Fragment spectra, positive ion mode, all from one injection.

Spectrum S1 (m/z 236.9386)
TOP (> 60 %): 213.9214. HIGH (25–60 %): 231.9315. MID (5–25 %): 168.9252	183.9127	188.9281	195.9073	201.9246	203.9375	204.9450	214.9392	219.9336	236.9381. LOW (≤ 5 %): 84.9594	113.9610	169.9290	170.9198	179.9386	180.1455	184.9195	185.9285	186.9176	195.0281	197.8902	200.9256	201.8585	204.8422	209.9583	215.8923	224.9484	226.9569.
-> Likely inorganic or metal-containing ion. It comes off at 10.7 min.

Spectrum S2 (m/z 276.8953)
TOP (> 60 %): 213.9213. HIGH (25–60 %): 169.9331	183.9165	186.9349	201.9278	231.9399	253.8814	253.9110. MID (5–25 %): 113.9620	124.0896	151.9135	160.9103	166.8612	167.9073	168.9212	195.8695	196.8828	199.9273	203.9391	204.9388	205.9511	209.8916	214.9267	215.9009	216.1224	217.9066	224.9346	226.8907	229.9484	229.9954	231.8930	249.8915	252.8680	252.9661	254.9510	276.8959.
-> Likely inorganic or metal-containing ion. It comes off at 10.6 min.

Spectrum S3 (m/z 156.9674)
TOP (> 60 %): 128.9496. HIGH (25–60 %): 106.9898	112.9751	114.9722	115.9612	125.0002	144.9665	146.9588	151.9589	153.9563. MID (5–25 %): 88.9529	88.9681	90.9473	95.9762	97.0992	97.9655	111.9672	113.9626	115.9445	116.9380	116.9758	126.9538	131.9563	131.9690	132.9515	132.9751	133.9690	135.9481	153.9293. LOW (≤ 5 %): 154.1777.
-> Likely inorganic or metal-containing ion. It comes off at 10.6 min.

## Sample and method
Sample origin: Homo sapiens
Acquired on: maXis
Preparation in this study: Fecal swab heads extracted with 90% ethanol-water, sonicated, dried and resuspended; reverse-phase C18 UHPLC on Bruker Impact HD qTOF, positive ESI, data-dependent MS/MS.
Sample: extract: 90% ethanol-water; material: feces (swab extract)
Study: AMG Veg 500 09222016
MassIVE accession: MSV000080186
